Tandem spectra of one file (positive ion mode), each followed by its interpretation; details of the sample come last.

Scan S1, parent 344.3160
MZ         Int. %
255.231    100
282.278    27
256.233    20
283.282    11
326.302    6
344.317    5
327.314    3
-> Ion formula probably C20H42NO3+. tR 7.6 min.
Peak formulas, by exact mass: 344.317: C20H42NO3+ precursor; 326.302: C20H40NO2+ (H2O lost); 282.278: C18H36NO+ (C2H6O2 lost); 255.231: C16H31O2+ (C4H11NO lost)

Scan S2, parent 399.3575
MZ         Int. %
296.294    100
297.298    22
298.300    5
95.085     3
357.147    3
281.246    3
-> Likely pendecamaine, CCCCCCCCCCCCCCCC(=O)NCCC[N+](C)(C)CC(=O)[O-] or a close isomer (C23H46N2O3, [M+H]+). tR 7.8 min.
Candidates for C23H46N2O3 [M+H]+, with the chance of each: pendecamaine, CCCCCCCCCCCCCCCC(=O)NCCC[N+](C)(C)CC(=O)[O-]: 80%; something else: 20%
Peak formulas, by exact mass: 296.294: C19H38NO+

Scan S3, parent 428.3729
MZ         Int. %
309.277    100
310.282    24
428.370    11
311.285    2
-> [M]+ of C25H50NO4; a weak lead is CCCCCCCCC=CCCCCCCCC(=O)OCC[N+](C)(CCO)CCO or something close to it. tR 8.3 min.
Candidates for C25H50NO4 [M]+, with the chance of each: CCCCCCCCC=CCCCCCCCC(=O)OCC[N+](C)(CCO)CCO: 59%; something else: 41%
Peak formulas, by exact mass: 428.370: C25H50NO4+ precursor; 309.277: C20H37O2+

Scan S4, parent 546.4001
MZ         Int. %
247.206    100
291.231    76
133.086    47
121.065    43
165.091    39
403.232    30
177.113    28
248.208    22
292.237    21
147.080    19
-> [M+NH4]+ of C29H52O8; a weak lead is CCCCCCCCCc1ccc(OCCOCCOCCOCCOCCOCCOCCO)cc1 or something close to it. tR 8.4 min.
Candidates for C29H52O8 [M+NH4]+, with the chance of each: CCCCCCCCCc1ccc(OCCOCCOCCOCCOCCOCCOCCO)cc1: 21%; CCCCCCC(C)(C)c1ccc(OCCOCCOCCOCCOCCOCCOCCO)cc1: 17%; something else: 62%
Peak formulas, by exact mass: 403.232: C20H35O8+; 291.231: C19H31O2+; 247.206: C17H27O+; 165.091: C10H13O2+; 147.080: C10H11O+; 121.065: C8H9O+

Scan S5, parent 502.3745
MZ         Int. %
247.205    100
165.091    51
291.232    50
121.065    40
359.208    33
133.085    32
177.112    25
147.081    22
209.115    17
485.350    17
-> [M+NH4]+ of C27H48O7; a weak lead is CCCCCCCCCc1ccc(OCCOCCOCCOCCOCCOCCO)cc1 or something close to it. Class: Benzene and substituted derivatives. tR 8.4 min.
Candidates for C27H48O7 [M+NH4]+, with the chance of each: CCCCCCCCCc1ccc(OCCOCCOCCOCCOCCOCCO)cc1: 37%; CCCCCCC(C)(C)c1ccc(OCCOCCOCCOCCOCCOCCO)cc1: 29%; CCC(C)CCC(CC)c1ccc(OCCOCCOCCOCCOCCOCCO)cc1: 4%; something else: 30%
Peak formulas, by exact mass: 485.350: C27H49O7+ (NH3 lost); 359.208: C18H31O7+; 247.205: C17H27O+; 209.115: C12H17O3+; 165.091: C10H13O2+; 147.081: C10H11O+; 121.065: C8H9O+

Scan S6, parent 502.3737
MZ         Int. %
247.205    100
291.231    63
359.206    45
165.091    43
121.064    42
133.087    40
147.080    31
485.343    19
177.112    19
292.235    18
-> [M+NH4]+ of C27H48O7; a weak lead is CCCCCCCCCc1ccc(OCCOCCOCCOCCOCCOCCO)cc1 or something close to it. tR 8.5 min.
Candidates for C27H48O7 [M+NH4]+, with the chance of each: CCCCCCCCCc1ccc(OCCOCCOCCOCCOCCOCCO)cc1: 37%; CCCCCCC(C)(C)c1ccc(OCCOCCOCCOCCOCCOCCO)cc1: 29%; CCC(C)CCC(CC)c1ccc(OCCOCCOCCOCCOCCOCCO)cc1: 4%; something else: 30%
Peak formulas, by exact mass: 485.343: C27H49O7+ (NH3 lost); 359.206: C18H31O7+; 247.205: C17H27O+; 165.091: C10H13O2+; 147.080: C10H11O+; 121.064: C8H9O+

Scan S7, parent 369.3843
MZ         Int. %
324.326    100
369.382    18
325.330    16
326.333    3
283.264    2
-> Likely Stearamidopropyl dimethylamine, CCCCCCCCCCCCCCCCCC(=O)NCCCN(C)C or a close isomer (C23H48N2O, [M+H]+). tR 8.5 min.
Candidates for C23H48N2O [M+H]+, with the chance of each: Stearamidopropyl dimethylamine, CCCCCCCCCCCCCCCCCC(=O)NCCCN(C)C: 80%; something else: 20%
Peak formulas, by exact mass: 369.382: C23H49N2O+ precursor; 324.326: C21H42NO+ (C2H7N lost)

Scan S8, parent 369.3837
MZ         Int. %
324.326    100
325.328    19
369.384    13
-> Likely Stearamidopropyl dimethylamine, CCCCCCCCCCCCCCCCCC(=O)NCCCN(C)C or a close isomer (C23H48N2O, [M+H]+). tR 8.6 min.
Candidates for C23H48N2O [M+H]+, with the chance of each: Stearamidopropyl dimethylamine, CCCCCCCCCCCCCCCCCC(=O)NCCCN(C)C: 80%; something else: 20%
Peak formulas, by exact mass: 369.384: C23H49N2O+ precursor; 324.326: C21H42NO+ (C2H7N lost)

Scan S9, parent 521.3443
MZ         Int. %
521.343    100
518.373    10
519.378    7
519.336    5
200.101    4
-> Ion formula probably C28H50NaO7+. This scan alone may not settle the call. tR 8.7 min.

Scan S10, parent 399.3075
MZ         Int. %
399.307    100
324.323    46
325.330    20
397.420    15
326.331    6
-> Ion formula probably C21H44NaO5+. Another ion of the same compound would help confirm this. tR 8.9 min.

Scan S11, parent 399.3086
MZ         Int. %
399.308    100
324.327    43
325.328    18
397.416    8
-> Composition C21H44NaO5+; not identified further. Another ion of the same compound would help confirm this. tR 8.9 min.

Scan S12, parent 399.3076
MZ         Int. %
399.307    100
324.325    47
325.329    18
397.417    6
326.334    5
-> Ion formula probably C21H44NaO5+. Another ion of the same compound would help confirm this. tR 8.9 min.

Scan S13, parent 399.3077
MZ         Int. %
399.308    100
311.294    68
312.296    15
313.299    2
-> [M+Na]+ of C21H44O5; a weak lead is 2-[2-[2-(2-tridecan-7-yloxyethoxy)ethoxy]ethoxy]ethanol, CCCCCCC(CCCCCC)OCCOCCOCCOCCO or something close to it. Class: Organooxygen compounds. Another ion of the same compound would help confirm this. tR 9.2 min.
Peak formulas, by exact mass: 399.308: C21H44NaO5+ precursor; 311.294: C20H39O2+ (CH5NaO3 lost)

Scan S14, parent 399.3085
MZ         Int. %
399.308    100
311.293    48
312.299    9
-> [M+Na]+ of C21H44O5; a weak lead is 2-[2-[2-(2-tridecan-7-yloxyethoxy)ethoxy]ethoxy]ethanol, CCCCCCC(CCCCCC)OCCOCCOCCOCCO or something close to it. Another ion of the same compound would help confirm this. tR 9.2 min.
Peak formulas, by exact mass: 399.308: C21H44NaO5+ precursor; 311.293: C20H39O2+ (CH5NaO3 lost)

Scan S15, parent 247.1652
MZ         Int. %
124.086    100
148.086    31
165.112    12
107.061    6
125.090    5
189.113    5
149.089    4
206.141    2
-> Ion formula probably C12H19N6+. tR 14.2 min.
Peak formulas, by exact mass: 189.113: C10H13N4+ (C2H6N2 lost); 165.112: C8H13N4+ (C4H6N2 lost); 148.086: C8H10N3+ (C4H9N3 lost); 124.086: C6H10N3+; 107.061: C6H7N2+

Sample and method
Study organism: Homo sapiens
Acquired on: maXis
Material: child mattress dust
Health: asthma
Data set: Mattress Dust
